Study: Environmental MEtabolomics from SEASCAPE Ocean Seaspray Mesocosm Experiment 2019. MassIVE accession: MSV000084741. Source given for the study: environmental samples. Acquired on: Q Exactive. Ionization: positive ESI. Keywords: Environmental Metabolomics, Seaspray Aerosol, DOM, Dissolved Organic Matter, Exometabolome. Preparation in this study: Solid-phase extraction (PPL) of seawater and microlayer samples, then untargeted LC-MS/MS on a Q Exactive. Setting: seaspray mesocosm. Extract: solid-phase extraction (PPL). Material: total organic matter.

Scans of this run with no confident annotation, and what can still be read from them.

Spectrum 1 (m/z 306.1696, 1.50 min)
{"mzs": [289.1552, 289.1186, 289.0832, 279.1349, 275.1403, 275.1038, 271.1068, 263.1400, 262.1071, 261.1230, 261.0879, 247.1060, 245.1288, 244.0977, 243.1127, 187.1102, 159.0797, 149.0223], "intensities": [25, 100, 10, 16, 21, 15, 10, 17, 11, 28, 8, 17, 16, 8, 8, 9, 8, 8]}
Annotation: Not annotated.

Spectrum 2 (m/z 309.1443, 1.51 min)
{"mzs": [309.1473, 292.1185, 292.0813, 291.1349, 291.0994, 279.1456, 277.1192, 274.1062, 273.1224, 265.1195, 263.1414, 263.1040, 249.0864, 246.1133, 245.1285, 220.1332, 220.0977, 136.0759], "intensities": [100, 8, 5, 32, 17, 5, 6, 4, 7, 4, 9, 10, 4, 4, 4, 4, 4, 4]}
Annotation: Precursor loses NH3 to 292.1185, H2O to 291.1349, CH4O to 277.1192, 2 H2O to 273.1224. Fragments with one fitting formula: 136.0759 C8H10NO+.

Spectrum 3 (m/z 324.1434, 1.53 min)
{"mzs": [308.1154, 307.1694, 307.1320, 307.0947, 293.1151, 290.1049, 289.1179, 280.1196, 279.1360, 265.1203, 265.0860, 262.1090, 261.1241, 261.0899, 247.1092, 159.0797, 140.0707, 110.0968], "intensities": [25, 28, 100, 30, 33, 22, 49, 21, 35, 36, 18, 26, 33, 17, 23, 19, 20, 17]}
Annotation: Best ion formula, uncertain: C16H22NO6+. This spectrum alone may not be enough to confirm it. Some main peaks are unassigned, so the spectrum may be mixed.

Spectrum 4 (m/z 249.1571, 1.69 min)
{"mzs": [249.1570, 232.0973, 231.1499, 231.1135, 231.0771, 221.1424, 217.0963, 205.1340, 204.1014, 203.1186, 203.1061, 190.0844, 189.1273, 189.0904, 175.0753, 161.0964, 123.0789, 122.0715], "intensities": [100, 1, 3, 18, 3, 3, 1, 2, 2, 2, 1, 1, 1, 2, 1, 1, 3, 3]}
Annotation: Composition C12H22N2NaO2+; not identified further. This ion alone may not settle the call.

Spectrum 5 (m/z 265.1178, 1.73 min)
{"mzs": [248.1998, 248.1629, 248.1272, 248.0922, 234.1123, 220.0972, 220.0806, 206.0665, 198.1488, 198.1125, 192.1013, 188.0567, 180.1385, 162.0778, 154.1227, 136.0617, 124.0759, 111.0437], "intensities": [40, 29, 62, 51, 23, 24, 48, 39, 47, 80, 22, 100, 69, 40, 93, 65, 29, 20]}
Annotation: Best ion formula, uncertain: C13H17N2O4+. This scan alone may not settle the call.

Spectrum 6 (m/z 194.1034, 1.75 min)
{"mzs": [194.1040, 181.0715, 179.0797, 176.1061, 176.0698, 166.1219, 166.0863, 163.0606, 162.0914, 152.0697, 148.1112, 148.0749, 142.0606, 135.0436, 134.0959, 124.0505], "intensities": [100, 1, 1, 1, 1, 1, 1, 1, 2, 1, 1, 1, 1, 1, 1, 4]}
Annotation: Best ion formula, uncertain: C8H12N5O+. (p = 0.71).
Peaks: m/z 124.0505 C5H6N3O+; m/z 135.0436 C6H5N3O+•; m/z 148.0749 C7H8N4+•; m/z 152.0697 C6H8N4O+•; m/z 163.0606 C7H7N4O+; m/z 176.0698 C8H8N4O+•; m/z 179.0797 C7H9N5O+•; m/z 194.1040 C8H12N5O+ precursor

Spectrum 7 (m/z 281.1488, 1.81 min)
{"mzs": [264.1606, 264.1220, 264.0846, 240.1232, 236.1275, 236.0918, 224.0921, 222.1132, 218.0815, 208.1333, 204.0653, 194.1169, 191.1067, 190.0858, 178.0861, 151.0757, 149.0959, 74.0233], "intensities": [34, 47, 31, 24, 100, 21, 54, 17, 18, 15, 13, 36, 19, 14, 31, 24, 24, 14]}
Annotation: Precursor loses NH3 to 264.1220, CH3NO to 236.1275, C2H7N to 236.0918, C3H9NO2 to 190.0858. Tentative formulas, best first: C14H21N2O4+, score 0.83. Top candidate: [M+H]+ of C14H20N2O4. Under C14H21N2O4+: fragments: 264.1220 C14H18NO4+, 240.1232 C12H18NO4+, 236.1275 C13H18NO3+, 236.0918 C12H14NO4+, 224.0921 C11H14NO4+, 222.1132 C12H16NO3+, 218.0815 C12H12NO3+, 208.1333 C12H18NO2+, 204.0653 C11H10NO3+, 194.1169 C11H16NO2+, 191.1067 C12H15O2+, 190.0858 C11H12NO2+, 178.0861 C10H12NO2+, 151.0757 C9H11O2+, 149.0959 C10H13O+, 74.0233 C2H4NO2+.

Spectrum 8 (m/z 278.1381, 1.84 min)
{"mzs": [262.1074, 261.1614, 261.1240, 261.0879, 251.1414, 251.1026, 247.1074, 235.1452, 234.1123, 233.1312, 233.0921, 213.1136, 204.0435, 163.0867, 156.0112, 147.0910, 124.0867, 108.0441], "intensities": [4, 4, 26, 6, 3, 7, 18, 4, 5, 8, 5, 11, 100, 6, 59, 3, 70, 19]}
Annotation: Fragments with one fitting formula: 124.0867 C6H10N3+, 108.0441 C6H6NO+.

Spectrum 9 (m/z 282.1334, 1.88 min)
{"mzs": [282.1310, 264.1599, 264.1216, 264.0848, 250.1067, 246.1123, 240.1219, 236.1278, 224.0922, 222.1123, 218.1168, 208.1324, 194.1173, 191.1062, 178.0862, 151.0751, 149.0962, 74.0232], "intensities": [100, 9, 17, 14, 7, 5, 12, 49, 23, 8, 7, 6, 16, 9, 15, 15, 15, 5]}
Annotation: Ion C14H20NO5+, likely [M+H]+ of C14H19NO5; structure open. (p = 0.89).
Chance of each structure for C14H19NO5 [M+H]+: CC(=O)C=CC=C(C)C1CNC(C(=O)O)C1CC(=O)O (in silico) 0.22; something else 0.78
Peaks: m/z 74.0232 C2H4NO2+; m/z 149.0962 C10H13O+; m/z 151.0751 C9H11O2+; m/z 178.0862 C10H12NO2+; m/z 191.1062 C12H15O2+; m/z 194.1173 C11H16NO2+; m/z 208.1324 C12H18NO2+; m/z 218.1168 C13H16NO2+; m/z 222.1123 C12H16NO3+; m/z 224.0922 C11H14NO4+; m/z 236.1278 C13H18NO3+; m/z 240.1219 C12H18NO4+; m/z 246.1123 C14H16NO3+; m/z 250.1067 C13H16NO4+; m/z 282.1310 C14H20NO5+ precursor

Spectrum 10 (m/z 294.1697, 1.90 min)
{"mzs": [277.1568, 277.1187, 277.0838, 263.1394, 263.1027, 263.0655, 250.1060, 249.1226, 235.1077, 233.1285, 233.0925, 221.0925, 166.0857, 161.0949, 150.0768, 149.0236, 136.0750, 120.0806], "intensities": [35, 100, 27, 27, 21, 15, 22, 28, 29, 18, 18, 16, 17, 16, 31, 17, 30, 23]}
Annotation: Best ion formula, uncertain: C16H24NO4+. Some main peaks are unassigned, so the spectrum may be mixed.

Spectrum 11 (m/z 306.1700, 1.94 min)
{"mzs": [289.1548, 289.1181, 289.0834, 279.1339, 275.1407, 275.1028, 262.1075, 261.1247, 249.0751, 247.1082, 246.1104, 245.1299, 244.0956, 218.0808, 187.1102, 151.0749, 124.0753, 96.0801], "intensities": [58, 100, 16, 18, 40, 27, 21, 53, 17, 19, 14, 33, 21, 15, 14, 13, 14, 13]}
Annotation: Composition C17H24NO4+; not identified further. This scan alone may not settle the call. Some main peaks are unassigned, so the spectrum may be mixed.

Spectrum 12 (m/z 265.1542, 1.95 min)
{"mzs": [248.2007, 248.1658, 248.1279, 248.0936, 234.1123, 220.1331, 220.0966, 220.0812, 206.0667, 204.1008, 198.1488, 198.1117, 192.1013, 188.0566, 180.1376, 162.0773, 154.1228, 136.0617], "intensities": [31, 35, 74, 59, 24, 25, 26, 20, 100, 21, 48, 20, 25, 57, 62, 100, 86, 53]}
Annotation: Best ion formula, uncertain: C14H21N2O3+. This scan alone may not settle the call.

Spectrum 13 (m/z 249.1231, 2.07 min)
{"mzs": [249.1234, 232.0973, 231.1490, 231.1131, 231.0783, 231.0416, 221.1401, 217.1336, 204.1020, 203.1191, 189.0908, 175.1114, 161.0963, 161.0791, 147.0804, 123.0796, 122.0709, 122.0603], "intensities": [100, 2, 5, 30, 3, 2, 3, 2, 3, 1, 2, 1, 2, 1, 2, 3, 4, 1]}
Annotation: Ion C13H17N2O3+, likely [M+H]+ of C13H16N2O3; structure open. (p = 0.75).
Peaks: m/z 122.0603 C7H8NO+; m/z 123.0796 C8H11O+; m/z 147.0804 C10H11O+; m/z 161.0963 C11H13O+; m/z 175.1114 C12H15O+; m/z 189.0908 C12H13O2+; m/z 204.1020 C12H14NO2+; m/z 231.1131 C13H15N2O2+; m/z 232.0973 C13H14NO3+; m/z 249.1234 C13H17N2O3+ precursor

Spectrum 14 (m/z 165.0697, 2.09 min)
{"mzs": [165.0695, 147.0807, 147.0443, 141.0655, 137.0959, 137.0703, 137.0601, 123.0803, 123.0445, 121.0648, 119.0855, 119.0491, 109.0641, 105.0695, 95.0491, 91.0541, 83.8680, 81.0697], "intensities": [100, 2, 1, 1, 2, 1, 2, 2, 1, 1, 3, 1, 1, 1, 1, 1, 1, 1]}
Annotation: No annotation.

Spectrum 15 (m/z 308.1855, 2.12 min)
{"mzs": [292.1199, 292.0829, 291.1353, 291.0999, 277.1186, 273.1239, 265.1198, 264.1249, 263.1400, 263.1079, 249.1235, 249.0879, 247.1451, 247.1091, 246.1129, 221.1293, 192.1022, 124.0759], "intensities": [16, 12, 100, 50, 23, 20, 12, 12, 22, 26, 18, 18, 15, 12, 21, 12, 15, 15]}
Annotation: Likely metal adduct ion. (p = 0.80)

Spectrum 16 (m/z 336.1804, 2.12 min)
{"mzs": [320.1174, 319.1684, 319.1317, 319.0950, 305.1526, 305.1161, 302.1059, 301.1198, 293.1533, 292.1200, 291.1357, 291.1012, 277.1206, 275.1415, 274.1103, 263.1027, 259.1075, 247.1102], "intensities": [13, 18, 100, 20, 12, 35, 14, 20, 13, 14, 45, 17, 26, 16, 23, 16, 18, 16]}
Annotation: Best ion formula, uncertain: C18H26NO5+. This spectrum alone may not be enough to confirm it. Some main peaks are unassigned, so the spectrum may be mixed.

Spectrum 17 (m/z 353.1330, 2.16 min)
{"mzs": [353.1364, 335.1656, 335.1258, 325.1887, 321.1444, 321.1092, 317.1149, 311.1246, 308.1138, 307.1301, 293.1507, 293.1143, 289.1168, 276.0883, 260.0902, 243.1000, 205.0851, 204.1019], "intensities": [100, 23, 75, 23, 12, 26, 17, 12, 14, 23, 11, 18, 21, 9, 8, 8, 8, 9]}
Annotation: Precursor loses CH2O2 + H2O to 289.1168.

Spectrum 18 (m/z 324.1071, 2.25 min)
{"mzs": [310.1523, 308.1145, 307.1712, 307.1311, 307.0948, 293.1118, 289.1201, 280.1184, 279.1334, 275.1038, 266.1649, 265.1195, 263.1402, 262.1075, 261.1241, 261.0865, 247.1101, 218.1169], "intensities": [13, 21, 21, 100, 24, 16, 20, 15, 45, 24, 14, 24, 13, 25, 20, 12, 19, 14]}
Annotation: Precursor loses CO2 to 280.1184.

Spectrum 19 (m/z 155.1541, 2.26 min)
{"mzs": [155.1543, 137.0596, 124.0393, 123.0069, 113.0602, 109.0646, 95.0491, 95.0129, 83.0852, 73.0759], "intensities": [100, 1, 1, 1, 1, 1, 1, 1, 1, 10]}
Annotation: Ion C9H19N2+, likely [M+H]+ of C9H18N2; structure open. (p = 0.75).
Chance of each structure for C9H18N2 [M+H]+: N'-cyclohexyl-N,N-dimethylmethanimidamide, CN(C)C=NC1CCCCC1 0.07; N'-cyclohexylpropanimidamide, CCC(N)=NC1CCCCC1 0.03; something else 0.90
Peaks: m/z 73.0759 C3H9N2+; m/z 83.0852 C6H11+; m/z 155.1543 C9H19N2+ precursor

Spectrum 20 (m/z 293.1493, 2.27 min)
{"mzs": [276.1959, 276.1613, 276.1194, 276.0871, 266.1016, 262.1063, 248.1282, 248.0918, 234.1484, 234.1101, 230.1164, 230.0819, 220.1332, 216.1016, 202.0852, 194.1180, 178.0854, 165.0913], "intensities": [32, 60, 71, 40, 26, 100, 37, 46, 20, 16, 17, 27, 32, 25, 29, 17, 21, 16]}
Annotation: Ion C15H21N2O4+, likely [M+H]+ of C15H20N2O4; structure open.

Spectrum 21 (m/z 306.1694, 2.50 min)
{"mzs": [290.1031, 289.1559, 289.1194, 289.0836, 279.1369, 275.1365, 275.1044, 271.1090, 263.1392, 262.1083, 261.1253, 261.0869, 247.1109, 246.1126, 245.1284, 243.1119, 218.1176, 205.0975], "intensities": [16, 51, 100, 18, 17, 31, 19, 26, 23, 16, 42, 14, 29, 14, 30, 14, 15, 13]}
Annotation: Best ion formula, uncertain: C17H24NO4+. This scan alone may not settle the call. Some main peaks are unassigned, so the spectrum may be mixed.

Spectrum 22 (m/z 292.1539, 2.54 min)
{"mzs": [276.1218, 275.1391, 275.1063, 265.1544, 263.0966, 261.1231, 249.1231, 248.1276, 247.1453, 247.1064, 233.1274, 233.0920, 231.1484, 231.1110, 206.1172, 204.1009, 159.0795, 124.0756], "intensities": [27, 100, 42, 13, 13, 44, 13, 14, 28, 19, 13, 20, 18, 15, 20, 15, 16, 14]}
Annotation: Probably not a sample metabolite as such: calcium adduct ion, CaC11H25N4ONa+. (p = 0.68)

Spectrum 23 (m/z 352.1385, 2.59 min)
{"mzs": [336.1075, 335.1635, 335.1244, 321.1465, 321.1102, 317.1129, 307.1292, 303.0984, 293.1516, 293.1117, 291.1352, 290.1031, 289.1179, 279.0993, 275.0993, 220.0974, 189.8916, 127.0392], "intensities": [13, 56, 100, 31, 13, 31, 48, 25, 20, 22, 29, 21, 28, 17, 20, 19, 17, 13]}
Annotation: Likely metal adduct ion. (p = 0.62)

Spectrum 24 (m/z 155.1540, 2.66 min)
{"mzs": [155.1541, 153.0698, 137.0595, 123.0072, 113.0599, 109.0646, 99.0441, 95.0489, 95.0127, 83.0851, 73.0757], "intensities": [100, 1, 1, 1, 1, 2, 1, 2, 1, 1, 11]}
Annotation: Ion C9H19N2+, likely [M+H]+ of C9H18N2; structure open. (p = 0.75).
Chance of each structure for C9H18N2 [M+H]+: N'-cyclohexyl-N,N-dimethylmethanimidamide, CN(C)C=NC1CCCCC1 0.07; N'-cyclohexylpropanimidamide, CCC(N)=NC1CCCCC1 0.03; something else 0.90
Peaks: m/z 73.0757 C3H9N2+; m/z 83.0851 C6H11+; m/z 155.1541 C9H19N2+ precursor

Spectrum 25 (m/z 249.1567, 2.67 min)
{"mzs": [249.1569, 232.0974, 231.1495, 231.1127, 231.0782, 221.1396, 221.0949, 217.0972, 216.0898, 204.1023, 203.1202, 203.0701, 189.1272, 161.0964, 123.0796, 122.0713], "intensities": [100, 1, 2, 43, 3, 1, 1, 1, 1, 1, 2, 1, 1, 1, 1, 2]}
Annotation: Best ion formula, uncertain: C12H22N2NaO2+. This ion alone may not settle the call.
